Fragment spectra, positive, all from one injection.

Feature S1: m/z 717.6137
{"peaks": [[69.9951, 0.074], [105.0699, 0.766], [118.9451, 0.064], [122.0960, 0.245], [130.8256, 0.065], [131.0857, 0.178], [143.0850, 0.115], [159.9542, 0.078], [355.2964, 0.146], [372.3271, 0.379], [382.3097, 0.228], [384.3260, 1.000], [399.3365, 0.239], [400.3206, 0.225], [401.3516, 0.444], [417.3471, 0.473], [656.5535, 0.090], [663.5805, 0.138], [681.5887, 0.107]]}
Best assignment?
Mass differences fit 3 H2O to 663.5805. Low-mass fragments fit 143.0850 C11H11+, 131.0857 C10H11+, 122.0960 C8H12N+, 105.0699 C8H9+. Candidate ion formulas, none certain: C44H81N2O5+ 0.44. Observed at 12.1 min.

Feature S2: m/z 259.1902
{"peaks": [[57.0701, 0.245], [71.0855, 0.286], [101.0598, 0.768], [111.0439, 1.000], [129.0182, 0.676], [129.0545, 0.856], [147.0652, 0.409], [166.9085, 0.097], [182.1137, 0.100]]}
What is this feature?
Likely Mono(2-ethylhexyl) adipate, CCCCC(CC)COC(=O)CCCCC(=O)O or a close isomer (C14H26O4, [M+H]+). Likely class: Fatty Acyls. Estimated probability 0.81. Observed at 12.0 min.
Fragment ions: 147.0652: C6H11O4+; 129.0545: C6H9O3+; 111.0439: C6H7O2+; 101.0598: C5H9O2+; 71.0855: C5H11+; 57.0701: C4H9+
Candidates for C14H26O4 [M+H]+, with the chance of each: Mono(2-ethylhexyl) adipate, CCCCC(CC)COC(=O)CCCCC(=O)O: 39%; Diisobutyl adipate, CC(C)COC(=O)CCCCC(=O)OCC(C)C: 4%; not listed: 57%

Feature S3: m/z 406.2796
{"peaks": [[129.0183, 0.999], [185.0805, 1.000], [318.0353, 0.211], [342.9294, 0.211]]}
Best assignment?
C20H40NO7+; most likely C20H36O7 as [M+NH4]+. No structure assigned. Likely class: Carboxylic acids and derivatives. This scan alone may not settle the call. Estimated probability 0.93. Observed at 12.1 min.
Fragment ions: 185.0805: C9H13O4+; 129.0183: C5H5O4+
Candidates for C20H36O7 [M+NH4]+, with the chance of each: CCCCCCOC(=O)C(O)(CC(=O)OCCCC)CC(=O)OCCCC: 25%; CCCCCCOC(=O)CC(O)(CC(=O)OCCCC)C(=O)OCCCC (in silico): 13%; tributyl 2-ethoxypropane-1,2,3-tricarboxylate, CCCCOC(=O)CC(CC(=O)OCCCC)(OCC)C(=O)OCCCC: 3%; not listed: 59%

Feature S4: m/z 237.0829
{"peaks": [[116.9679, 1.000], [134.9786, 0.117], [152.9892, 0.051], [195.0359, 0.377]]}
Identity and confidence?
Probably not a sample metabolite as such: calcium adduct ion, CaC8H21O3S+. Estimated probability 0.93. Observed at 12.1 min.

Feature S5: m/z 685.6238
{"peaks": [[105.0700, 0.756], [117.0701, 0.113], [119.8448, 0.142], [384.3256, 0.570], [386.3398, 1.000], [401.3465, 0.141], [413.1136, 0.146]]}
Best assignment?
C44H81N2O3+; most likely C44H80N2O3 as [M+H]+. No structure assigned. Likely class: Fatty Acyls. This scan alone may not settle the call. Estimated probability 0.78. Observed at 12.1 min.
Fragment ions: 386.3398: C26H44NO+; 384.3256: C26H42NO+; 117.0701: C9H9+; 105.0700: C8H9+
Candidates for C44H80N2O3 [M+H]+, with the chance of each: CCCCCCCCCCCCCCCCCC(=O)NCc1cccc(CNC(=O)CCCCCCCCCCC(O)CCCCCC)c1: 22%; not listed: 78%

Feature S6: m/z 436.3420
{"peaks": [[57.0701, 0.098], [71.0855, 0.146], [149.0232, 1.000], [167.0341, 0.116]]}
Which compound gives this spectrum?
C26H46NO4+; most likely C26H42O4 as [M+NH4]+. No structure assigned. Likely class: Benzene and substituted derivatives. Estimated probability 0.93. Observed at 12.0 min.
Fragment ions: 167.0341: C8H7O4+; 149.0232: C8H5O3+; 71.0855: C5H11+; 57.0701: C4H9+
Candidates for C26H42O4 [M+NH4]+, with the chance of each: Dinonyl phthalate, CCCCCCCCCOC(=O)c1ccccc1C(=O)OCCCCCCCCC: 11%; Octyl decyl phthalate, CCCCCCCCCCOC(=O)c1ccccc1C(=O)OCCCCCCCC: 5%; 1-O-heptyl 2-O-undecyl benzene-1,2-dicarboxylate, CCCCCCCCCCCOC(=O)c1ccccc1C(=O)OCCCCCCC: 4%; bis(2-ethylheptyl) benzene-1,2-dicarboxylate, CCCCCC(CC)COC(=O)c1ccccc1C(=O)OCC(CC)CCCCC: 3%; not listed: 77%

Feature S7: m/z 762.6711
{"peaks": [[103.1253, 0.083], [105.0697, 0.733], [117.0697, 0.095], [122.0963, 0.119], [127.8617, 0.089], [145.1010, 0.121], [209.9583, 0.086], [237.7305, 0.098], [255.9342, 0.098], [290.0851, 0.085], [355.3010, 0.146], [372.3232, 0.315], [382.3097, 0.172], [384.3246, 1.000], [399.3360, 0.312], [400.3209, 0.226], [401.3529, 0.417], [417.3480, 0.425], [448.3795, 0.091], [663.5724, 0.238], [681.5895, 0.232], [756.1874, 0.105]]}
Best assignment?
Low-mass fragments fit 145.1010 C11H13+, 122.0963 C8H12N+, 117.0697 C9H9+, 105.0697 C8H9+. Observed at 12.1 min.

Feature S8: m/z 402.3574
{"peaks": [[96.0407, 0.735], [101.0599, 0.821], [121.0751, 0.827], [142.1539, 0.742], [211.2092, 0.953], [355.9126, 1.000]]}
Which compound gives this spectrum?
Composition C23H48NO4+; not identified further. This scan alone may not settle the call. Some main peaks are unassigned, so the spectrum may be mixed. Observed at 12.0 min.

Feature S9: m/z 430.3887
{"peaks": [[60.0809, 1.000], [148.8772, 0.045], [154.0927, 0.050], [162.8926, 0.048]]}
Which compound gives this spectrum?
Tentative composition C25H52NO4+. Estimated probability 0.90. Observed at 12.1 min.
Fragment ions: 60.0809: C3H10N+

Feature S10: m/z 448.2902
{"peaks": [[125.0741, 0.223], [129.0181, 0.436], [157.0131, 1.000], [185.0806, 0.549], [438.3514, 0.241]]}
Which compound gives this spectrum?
Tentative composition C22H42NO8+. This scan alone may not settle the call. Estimated probability 0.80. Observed at 12.0 min.
Fragment ions: 185.0806: C9H13O4+; 157.0131: C6H5O5+; 129.0181: C5H5O4+
Candidates for C22H38O8 [M+NH4]+, with the chance of each: 2-(2-acetyloxy-2-oxoethyl)-2-tetradecoxybutanedioic acid, CCCCCCCCCCCCCCOC(CC(=O)O)(CC(=O)OC(C)=O)C(=O)O: 9%; 2-(2-hexadecanoyloxy-2-oxoethyl)-2-hydroxybutanedioic acid, CCCCCCCCCCCCCCCC(=O)OC(=O)CC(O)(CC(=O)O)C(=O)O: 5%; 2-hexadecanoyloxypropane-1,2,3-tricarboxylic acid, CCCCCCCCCCCCCCCC(=O)OC(CC(=O)O)(CC(=O)O)C(=O)O: 3%; not listed: 83%

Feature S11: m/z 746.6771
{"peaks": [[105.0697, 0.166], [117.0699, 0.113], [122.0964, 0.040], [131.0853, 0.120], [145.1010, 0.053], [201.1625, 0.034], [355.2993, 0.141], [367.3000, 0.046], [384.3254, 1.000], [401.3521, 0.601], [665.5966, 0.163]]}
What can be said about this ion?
Low-mass fragments fit 145.1010 C11H13+, 131.0853 C10H11+, 117.0699 C9H9+, 105.0697 C8H9+. Candidate ion formulas, none certain: C46H88N3O4+ 0.27. Observed at 12.0 min.

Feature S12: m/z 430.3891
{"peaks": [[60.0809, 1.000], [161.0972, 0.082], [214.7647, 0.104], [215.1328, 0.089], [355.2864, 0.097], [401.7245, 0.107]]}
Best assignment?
Tentative composition C25H52NO4+. Estimated probability 0.68. Observed at 12.0 min.
Fragment ions: 60.0809: C3H10N+

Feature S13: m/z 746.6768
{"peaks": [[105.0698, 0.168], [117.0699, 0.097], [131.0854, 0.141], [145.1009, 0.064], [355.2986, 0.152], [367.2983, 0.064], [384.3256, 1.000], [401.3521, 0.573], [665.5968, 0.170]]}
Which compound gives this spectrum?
Low-mass fragments fit 145.1009 C11H13+, 131.0854 C10H11+, 117.0699 C9H9+, 105.0698 C8H9+. Candidate ion formulas, none certain: C46H88N3O4+ 0.21. Observed at 12.1 min.

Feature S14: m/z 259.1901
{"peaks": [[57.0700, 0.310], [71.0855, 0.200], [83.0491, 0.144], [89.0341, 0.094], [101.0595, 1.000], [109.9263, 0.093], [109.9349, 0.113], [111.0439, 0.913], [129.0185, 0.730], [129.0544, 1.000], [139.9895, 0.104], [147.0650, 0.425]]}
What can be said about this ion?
Likely Mono(2-ethylhexyl) adipate, CCCCC(CC)COC(=O)CCCCC(=O)O or a close isomer (C14H26O4, [M+H]+). Likely class: Fatty Acyls. Estimated probability 0.81. Observed at 12.1 min.
Fragment ions: 147.0650: C6H11O4+; 129.0544: C6H9O3+; 111.0439: C6H7O2+; 101.0595: C5H9O2+; 83.0491: C5H7O+; 71.0855: C5H11+; 57.0700: C4H9+
Candidates for C14H26O4 [M+H]+, with the chance of each: Mono(2-ethylhexyl) adipate, CCCCC(CC)COC(=O)CCCCC(=O)O: 39%; Diisobutyl adipate, CC(C)COC(=O)CCCCC(=O)OCC(C)C: 4%; not listed: 57%

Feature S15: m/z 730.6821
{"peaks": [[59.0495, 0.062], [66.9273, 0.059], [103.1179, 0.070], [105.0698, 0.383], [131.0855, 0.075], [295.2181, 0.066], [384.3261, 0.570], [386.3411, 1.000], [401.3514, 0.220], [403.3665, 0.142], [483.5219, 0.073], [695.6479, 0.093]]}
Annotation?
Low-mass fragments fit 131.0855 C10H11+, 105.0698 C8H9+, 59.0495 C3H7O+. Candidate ion formulas, none certain: C44H93NO4P+ 0.33; C46H88N3O3+ 0.21. Observed at 12.0 min.

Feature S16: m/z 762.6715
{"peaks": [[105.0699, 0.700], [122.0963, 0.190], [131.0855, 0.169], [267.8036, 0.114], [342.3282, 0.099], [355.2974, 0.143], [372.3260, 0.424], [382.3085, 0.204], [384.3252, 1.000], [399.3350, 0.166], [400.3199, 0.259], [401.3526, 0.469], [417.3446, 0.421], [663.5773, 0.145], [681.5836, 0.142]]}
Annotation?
Low-mass fragments fit 131.0855 C10H11+, 122.0963 C8H12N+, 105.0699 C8H9+. Observed at 12.0 min.

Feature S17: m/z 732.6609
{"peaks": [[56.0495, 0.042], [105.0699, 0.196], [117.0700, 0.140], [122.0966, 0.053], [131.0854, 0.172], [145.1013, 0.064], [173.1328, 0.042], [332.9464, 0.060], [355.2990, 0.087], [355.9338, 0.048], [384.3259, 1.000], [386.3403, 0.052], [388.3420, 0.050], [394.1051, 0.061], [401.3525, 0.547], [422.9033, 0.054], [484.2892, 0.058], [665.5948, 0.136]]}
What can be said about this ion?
Low-mass fragments fit 145.1013 C11H13+, 131.0854 C10H11+, 122.0966 C8H12N+, 117.0700 C9H9+, 105.0699 C8H9+. Candidate ion formulas, none certain: C45H86N3O4+ 0.21. Observed at 12.1 min.

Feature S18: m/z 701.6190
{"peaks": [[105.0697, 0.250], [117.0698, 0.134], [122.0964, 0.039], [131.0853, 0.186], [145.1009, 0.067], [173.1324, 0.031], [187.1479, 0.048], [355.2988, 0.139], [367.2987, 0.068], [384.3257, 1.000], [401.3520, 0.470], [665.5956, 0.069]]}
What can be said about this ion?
Tentatively CCCCCCC(O)CCCCCCCCCCC(=O)NCc1cccc(CNC(=O)CCCCCCCCCCC(O)CCCCCC)c1 or a related isomer (C44H80N2O4, [M+H]+). Likely class: Fatty Acyls. Estimated probability 0.54. Observed at 12.0 min.
Fragment ions: 665.5956: C44H77N2O2+; 401.3520: C26H45N2O+; 384.3257: C26H42NO+; 367.2987: C26H39O+; 355.2988: C25H39O+; 187.1479: C14H19+; 145.1009: C11H13+; 131.0853: C10H11+; 117.0698: C9H9+; 105.0697: C8H9+
Candidates for C44H80N2O4 [M+H]+, with the chance of each: CCCCCCC(O)CCCCCCCCCCC(=O)NCc1cccc(CNC(=O)CCCCCCCCCCC(O)CCCCCC)c1: 54%; not listed: 46%

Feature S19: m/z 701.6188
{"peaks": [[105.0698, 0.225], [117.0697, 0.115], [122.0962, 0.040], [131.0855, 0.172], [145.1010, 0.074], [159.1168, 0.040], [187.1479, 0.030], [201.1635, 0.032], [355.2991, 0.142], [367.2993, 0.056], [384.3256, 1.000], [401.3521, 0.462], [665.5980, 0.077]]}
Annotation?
Tentatively CCCCCCC(O)CCCCCCCCCCC(=O)NCc1cccc(CNC(=O)CCCCCCCCCCC(O)CCCCCC)c1 or a related isomer (C44H80N2O4, [M+H]+). Likely class: Fatty Acyls. Estimated probability 0.54. Observed at 12.1 min.
Fragment ions: 665.5980: C44H77N2O2+; 401.3521: C26H45N2O+; 384.3256: C26H42NO+; 367.2993: C26H39O+; 355.2991: C25H39O+; 145.1010: C11H13+; 131.0855: C10H11+; 122.0962: C8H12N+; 117.0697: C9H9+; 105.0698: C8H9+
Candidates for C44H80N2O4 [M+H]+, with the chance of each: CCCCCCC(O)CCCCCCCCCCC(=O)NCc1cccc(CNC(=O)CCCCCCCCCCC(O)CCCCCC)c1: 54%; not listed: 46%

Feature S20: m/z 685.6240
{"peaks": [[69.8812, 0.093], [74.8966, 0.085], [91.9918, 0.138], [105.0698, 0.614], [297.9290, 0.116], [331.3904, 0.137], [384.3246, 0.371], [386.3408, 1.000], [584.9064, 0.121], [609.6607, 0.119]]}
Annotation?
C44H81N2O3+; most likely C44H80N2O3 as [M+H]+. No structure assigned. Likely class: Fatty Acyls. This scan alone may not settle the call. Estimated probability 0.78. Observed at 12.0 min.
Fragment ions: 386.3408: C26H44NO+; 384.3246: C26H42NO+; 105.0698: C8H9+
Candidates for C44H80N2O3 [M+H]+, with the chance of each: CCCCCCCCCCCCCCCCCC(=O)NCc1cccc(CNC(=O)CCCCCCCCCCC(O)CCCCCC)c1: 22%; not listed: 78%

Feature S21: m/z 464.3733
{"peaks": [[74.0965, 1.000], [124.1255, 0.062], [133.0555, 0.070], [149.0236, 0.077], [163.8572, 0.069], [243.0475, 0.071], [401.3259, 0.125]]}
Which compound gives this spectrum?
Tentative composition C28H50NO4+. Estimated probability 0.74. Observed at 12.0 min.
Fragment ions: 149.0236: C8H5O3+; 74.0965: C4H12N+

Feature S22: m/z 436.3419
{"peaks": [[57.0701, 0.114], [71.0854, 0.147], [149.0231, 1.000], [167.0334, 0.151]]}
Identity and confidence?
C26H46NO4+; most likely C26H42O4 as [M+NH4]+. No structure assigned. Likely class: Benzene and substituted derivatives. Estimated probability 0.93. Observed at 12.1 min.
Fragment ions: 167.0334: C8H7O4+; 149.0231: C8H5O3+; 71.0854: C5H11+; 57.0701: C4H9+
Candidates for C26H42O4 [M+NH4]+, with the chance of each: Dinonyl phthalate, CCCCCCCCCOC(=O)c1ccccc1C(=O)OCCCCCCCCC: 11%; Octyl decyl phthalate, CCCCCCCCCCOC(=O)c1ccccc1C(=O)OCCCCCCCC: 5%; 1-O-heptyl 2-O-undecyl benzene-1,2-dicarboxylate, CCCCCCCCCCCOC(=O)c1ccccc1C(=O)OCCCCCCC: 4%; bis(2-ethylheptyl) benzene-1,2-dicarboxylate, CCCCCC(CC)COC(=O)c1ccccc1C(=O)OCC(CC)CCCCC: 3%; not listed: 77%

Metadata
Source: Homo sapiens
MS platform: Thermo Q Exactive Orbitrap
Sample: time: 24 hours; genotype: wild type; strain: A549; material: lung cancer cells; method: reversed phase C30, positive mode; sample source: A549 cell line
Project: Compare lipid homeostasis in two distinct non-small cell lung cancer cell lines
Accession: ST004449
